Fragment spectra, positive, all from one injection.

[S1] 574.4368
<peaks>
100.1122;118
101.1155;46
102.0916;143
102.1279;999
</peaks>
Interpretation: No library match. Ranked ion formulas (unconfirmed): C35H61NO3P+ (score 0.11, explains 88%). Small ions: 102.1279 C6H16N+, 102.0916 C5H12NO+, 100.1122 C6H14N+. It comes off at 38.8 min.

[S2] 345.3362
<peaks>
93.0546;343 [C3H9O3+]
95.0852;396 [C7H11+]
109.1019;412 [C8H13+]
111.1158;164 [C8H15+]
121.1016;286 [C9H13+]
122.9671;156
123.0799;183
123.1169;319 [C9H15+]
135.1165;256 [C10H15+]
149.0595;179
149.0968;181
151.8824;155
163.1480;265 [C12H19+]
173.0930;183
177.1641;266 [C13H21+]
191.1057;220
201.1272;999
211.7882;152
</peaks>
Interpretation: Best ion formula, uncertain: C21H45O3+. This scan alone may not settle the call. Confidence 0.70. It comes off at 38.0 min.

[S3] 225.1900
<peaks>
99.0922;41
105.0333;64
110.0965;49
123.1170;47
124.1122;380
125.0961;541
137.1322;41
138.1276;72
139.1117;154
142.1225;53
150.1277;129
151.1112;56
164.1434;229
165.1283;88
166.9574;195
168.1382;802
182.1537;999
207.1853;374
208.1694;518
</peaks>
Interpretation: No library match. No confident formula. It comes off at 37.3 min.

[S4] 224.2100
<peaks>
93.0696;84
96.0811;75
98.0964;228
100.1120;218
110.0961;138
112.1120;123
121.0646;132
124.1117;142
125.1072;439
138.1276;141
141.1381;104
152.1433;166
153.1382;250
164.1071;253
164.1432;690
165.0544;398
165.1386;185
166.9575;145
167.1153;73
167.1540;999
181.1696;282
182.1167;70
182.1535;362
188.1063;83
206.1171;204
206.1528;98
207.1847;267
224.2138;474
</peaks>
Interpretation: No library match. No confident formula. Losses from the precursor: NH3 to 207.1847. Small ions: 167.1540 C10H19N2+, 164.1432 C11H18N+, 153.1382 C9H17N2+, 141.1381 C8H17N2+, 138.1276 C9H16N+, 124.1117 C8H14N+, 110.0961 C7H12N+, 100.1120 C6H14N+, 93.0696 C7H9+. It comes off at 38.5 min.

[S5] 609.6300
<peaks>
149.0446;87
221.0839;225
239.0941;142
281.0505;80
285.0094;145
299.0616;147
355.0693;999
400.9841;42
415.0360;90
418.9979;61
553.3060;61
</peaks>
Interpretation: Reads as siloxane background ion. Confidence 0.95. It comes off at 36.6 min.

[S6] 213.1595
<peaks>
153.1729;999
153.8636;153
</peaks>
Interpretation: Best ion formula, uncertain: C11H21N2O2+. Much of the strong signal is not assigned to this ion. It comes off at 37.9 min.

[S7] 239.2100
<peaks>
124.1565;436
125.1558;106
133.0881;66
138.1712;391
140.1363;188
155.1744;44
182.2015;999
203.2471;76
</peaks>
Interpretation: The ion is C14H27N2O+. This scan alone may not settle the call. It comes off at 37.9 min.

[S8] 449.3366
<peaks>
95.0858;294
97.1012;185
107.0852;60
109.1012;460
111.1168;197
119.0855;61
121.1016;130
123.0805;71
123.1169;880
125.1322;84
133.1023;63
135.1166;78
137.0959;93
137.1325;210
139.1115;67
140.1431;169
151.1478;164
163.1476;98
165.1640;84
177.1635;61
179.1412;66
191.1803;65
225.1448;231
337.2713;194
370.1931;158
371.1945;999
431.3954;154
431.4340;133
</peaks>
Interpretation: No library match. No confident formula. Small ions: 165.1640 C12H21+, 163.1476 C12H19+, 151.1478 C11H19+, 140.1431 C9H18N+, 137.1325 C10H17+, 135.1166 C10H15+, 125.1322 C9H17+, 123.1169 C9H15+, 121.1016 C9H13+, 119.0855 C9H11+, 111.1168 C8H15+, 109.1012 C8H13+, 107.0852 C8H11+, 97.1012 C7H13+, 95.0858 C7H11+. It comes off at 38.0 min.

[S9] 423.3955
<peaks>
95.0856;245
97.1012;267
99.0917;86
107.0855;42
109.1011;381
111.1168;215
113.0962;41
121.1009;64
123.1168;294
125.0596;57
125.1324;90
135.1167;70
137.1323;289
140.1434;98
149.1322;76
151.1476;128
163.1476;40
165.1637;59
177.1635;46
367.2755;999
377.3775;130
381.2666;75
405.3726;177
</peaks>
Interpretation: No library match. No confident formula. Small ions: 165.1637 C12H21+, 151.1476 C11H19+, 149.1322 C11H17+, 140.1434 C9H18N+, 137.1323 C10H17+, 135.1167 C10H15+, 125.1324 C9H17+, 123.1168 C9H15+, 121.1009 C9H13+, 111.1168 C8H15+, 109.1011 C8H13+, 99.0917 C5H11N2+, 97.1012 C7H13+, 95.0856 C7H11+. It comes off at 38.4 min.

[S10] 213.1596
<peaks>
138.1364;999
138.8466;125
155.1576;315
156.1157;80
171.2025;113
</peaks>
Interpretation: Best ion formula, uncertain: C11H21N2O2+. It comes off at 36.8 min.

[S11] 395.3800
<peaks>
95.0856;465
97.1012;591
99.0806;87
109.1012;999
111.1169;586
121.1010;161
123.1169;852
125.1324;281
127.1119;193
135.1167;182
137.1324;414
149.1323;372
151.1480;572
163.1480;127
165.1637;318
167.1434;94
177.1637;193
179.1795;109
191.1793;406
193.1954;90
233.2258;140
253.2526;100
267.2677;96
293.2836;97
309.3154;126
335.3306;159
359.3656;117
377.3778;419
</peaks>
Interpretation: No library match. No confident formula. Small ions: 167.1434 C11H19O+, 165.1637 C12H21+, 163.1480 C12H19+, 151.1480 C11H19+, 149.1323 C11H17+, 137.1324 C10H17+, 135.1167 C10H15+, 127.1119 C8H15O+, 125.1324 C9H17+, 123.1169 C9H15+, 121.1010 C9H13+, 111.1169 C8H15+, 109.1012 C8H13+, 99.0806 C6H11O+, 97.1012 C7H13+, 95.0856 C7H11+. It comes off at 37.5 min.

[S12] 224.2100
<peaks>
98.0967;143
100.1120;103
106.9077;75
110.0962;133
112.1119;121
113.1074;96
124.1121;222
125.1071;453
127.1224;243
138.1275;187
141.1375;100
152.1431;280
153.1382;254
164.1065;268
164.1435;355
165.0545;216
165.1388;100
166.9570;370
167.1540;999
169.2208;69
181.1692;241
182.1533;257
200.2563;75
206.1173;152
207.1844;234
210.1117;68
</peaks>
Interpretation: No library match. No confident formula. Losses from the precursor: NH3 to 207.1844. Small ions: 167.1540 C10H19N2+, 153.1382 C9H17N2+, 152.1431 C10H18N+, 138.1275 C9H16N+, 127.1224 C7H15N2+, 125.1071 C7H13N2+, 112.1119 C7H14N+, 110.0962 C7H12N+, 100.1120 C6H14N+. It comes off at 37.4 min.

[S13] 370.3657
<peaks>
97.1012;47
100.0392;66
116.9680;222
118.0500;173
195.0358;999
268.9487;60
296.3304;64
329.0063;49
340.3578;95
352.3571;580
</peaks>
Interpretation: Ion C23H48NO2+, likely [M+H]+ of C23H47NO2; structure open. It comes off at 37.2 min.

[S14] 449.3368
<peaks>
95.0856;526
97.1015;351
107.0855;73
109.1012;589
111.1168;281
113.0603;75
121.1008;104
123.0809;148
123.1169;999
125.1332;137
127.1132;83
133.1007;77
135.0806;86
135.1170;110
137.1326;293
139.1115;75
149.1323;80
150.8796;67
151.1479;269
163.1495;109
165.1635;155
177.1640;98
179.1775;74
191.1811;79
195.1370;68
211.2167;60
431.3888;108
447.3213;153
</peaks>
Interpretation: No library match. Ranked ion formulas (unconfirmed): C26H45N2O4+ (score 0.68, explains 86%). If right, neutral C26H44N2O4, [M+H]+. Assuming C26H45N2O4+: fragment formulas: 211.2167 C13H27N2+, 195.1370 C12H19O2+, 177.1640 C13H21+, 165.1635 C12H21+, 151.1479 C11H19+, 149.1323 C11H17+, 139.1115 C9H15O+, 137.1326 C10H17+, 135.1170 C10H15+, 135.0806 C9H11O+, 133.1007 C10H13+, 125.1332 C9H17+, 123.1169 C9H15+, 123.0809 C8H11O+, 121.1008 C9H13+, 113.0603 C6H9O2+, 111.1168 C8H15+, 109.1012 C8H13+, 107.0855 C8H11+, 97.1015 C7H13+, 95.0856 C7H11+. It comes off at 37.0 min.

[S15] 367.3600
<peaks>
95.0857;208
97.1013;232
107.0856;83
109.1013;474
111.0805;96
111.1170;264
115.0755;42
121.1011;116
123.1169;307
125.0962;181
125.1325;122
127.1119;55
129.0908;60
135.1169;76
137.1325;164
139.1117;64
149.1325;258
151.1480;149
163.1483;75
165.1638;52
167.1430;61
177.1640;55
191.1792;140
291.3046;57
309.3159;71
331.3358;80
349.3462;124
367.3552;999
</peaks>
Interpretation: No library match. No confident formula. Small ions: 165.1638 C12H21+, 163.1483 C12H19+, 151.1480 C11H19+, 149.1325 C11H17+, 137.1325 C10H17+, 135.1169 C10H15+, 127.1119 C8H15O+, 125.1325 C9H17+, 123.1169 C9H15+, 121.1011 C9H13+, 111.1170 C8H15+, 109.1013 C8H13+, 107.0856 C8H11+, 97.1013 C7H13+, 95.0857 C7H11+. It comes off at 37.2 min.

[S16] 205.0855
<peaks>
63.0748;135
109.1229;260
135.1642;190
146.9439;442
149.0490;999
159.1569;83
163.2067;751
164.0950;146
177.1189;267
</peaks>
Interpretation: Best ion formula, uncertain: C12H13O3+. This scan alone may not settle the call. Much of the strong signal is not assigned to this ion. It comes off at 38.2 min.

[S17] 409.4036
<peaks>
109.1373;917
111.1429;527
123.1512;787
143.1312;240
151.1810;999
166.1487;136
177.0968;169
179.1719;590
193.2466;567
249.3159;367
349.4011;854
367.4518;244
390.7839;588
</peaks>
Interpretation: The ion is C27H53O2+. This scan alone may not settle the call. Much of the strong signal is not assigned to this ion. It comes off at 37.1 min.

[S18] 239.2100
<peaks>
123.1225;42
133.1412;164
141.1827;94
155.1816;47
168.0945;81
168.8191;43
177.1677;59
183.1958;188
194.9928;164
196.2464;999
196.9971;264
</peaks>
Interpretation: The ion is C14H27N2O+. This scan alone may not settle the call. Much of the strong signal is not assigned to this ion. It comes off at 36.8 min.

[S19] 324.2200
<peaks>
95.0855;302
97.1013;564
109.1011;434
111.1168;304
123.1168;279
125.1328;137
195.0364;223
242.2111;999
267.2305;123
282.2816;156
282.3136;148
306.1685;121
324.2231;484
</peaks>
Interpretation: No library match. Ranked ion formulas (unconfirmed): C15H34NO4S+ (score 0.27, explains 69%). Small ions: 125.1328 C9H17+, 123.1168 C9H15+, 111.1168 C8H15+, 109.1011 C8H13+, 97.1013 C7H13+, 95.0855 C7H11+. It comes off at 37.4 min.

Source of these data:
Source: Homo sapiens
Mass spectrometer: LTQ Orbitrap Velos
Time: 12 h
Material: primary human airway epithelial cells
Treatment: icMERS-CoV infection
Method: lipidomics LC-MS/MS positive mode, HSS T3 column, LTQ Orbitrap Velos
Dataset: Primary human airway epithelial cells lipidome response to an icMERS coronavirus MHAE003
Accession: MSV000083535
